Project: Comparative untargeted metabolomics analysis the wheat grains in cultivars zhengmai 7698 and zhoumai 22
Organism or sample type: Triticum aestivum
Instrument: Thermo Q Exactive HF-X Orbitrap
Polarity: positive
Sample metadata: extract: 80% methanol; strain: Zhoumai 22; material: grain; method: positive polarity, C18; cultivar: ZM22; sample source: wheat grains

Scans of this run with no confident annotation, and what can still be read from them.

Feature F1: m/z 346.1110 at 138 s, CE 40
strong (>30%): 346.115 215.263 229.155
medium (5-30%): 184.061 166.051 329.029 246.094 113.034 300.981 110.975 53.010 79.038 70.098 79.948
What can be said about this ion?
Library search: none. No formula scored well. Small ions: 113.034 C4H5N2O2+, 79.038 C2H7O3+.

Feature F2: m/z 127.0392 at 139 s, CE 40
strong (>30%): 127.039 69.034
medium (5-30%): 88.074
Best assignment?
Composition C6H7O3+; not identified further. This scan alone may not settle the call.

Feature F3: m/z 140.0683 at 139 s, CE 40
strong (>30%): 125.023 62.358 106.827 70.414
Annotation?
Ion formula probably C5H11NNaO2+. Possibly formed in the source. Some main peaks are unassigned, so the spectrum may be mixed.

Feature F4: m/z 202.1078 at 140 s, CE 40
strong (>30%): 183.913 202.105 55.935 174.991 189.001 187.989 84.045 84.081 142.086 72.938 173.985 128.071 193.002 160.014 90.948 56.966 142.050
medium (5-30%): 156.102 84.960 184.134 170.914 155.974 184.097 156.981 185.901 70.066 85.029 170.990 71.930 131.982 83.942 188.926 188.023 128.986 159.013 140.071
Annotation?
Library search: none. No formula scored well. Losses from the precursor: C2H4O2 to 142.086. Small ions: 142.050 C6H8NO3+, 84.081 C5H10N+, 84.045 C4H6NO+. Commonly read as 84.081 (lysine or pipecolate immonium), 84.045 (glutamate or glutamine fragment), though other structures fit. The spectrum may be mixed.

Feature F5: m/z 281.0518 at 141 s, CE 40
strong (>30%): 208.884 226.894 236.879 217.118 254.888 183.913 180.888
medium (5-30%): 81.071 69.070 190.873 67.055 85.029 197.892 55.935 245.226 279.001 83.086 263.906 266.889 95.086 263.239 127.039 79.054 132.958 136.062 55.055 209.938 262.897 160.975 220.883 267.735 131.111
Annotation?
Likely inorganic or metal-containing ion. The spectrum may be mixed.

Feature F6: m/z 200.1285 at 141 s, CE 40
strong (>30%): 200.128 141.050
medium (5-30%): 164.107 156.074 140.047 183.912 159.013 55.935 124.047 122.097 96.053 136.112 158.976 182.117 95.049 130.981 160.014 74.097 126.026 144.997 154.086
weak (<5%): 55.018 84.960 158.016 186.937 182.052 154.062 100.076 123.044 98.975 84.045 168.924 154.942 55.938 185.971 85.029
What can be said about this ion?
Ion formula probably C10H18NO3+. This spectrum alone may not be enough to confirm it. The spectrum may be mixed.

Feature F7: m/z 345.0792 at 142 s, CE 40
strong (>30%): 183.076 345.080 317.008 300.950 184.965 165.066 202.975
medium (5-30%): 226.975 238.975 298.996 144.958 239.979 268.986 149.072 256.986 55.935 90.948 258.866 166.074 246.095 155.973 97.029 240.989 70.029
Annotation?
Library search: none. No formula scored well. Small ions: 97.029 C5H5O2+, 70.029 C3H4NO+. The spectrum may be mixed.

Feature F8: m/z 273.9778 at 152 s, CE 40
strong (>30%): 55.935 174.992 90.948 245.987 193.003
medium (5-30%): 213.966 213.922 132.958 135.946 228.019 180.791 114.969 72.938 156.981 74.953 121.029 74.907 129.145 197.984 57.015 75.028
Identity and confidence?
Likely inorganic or metal-containing ion.
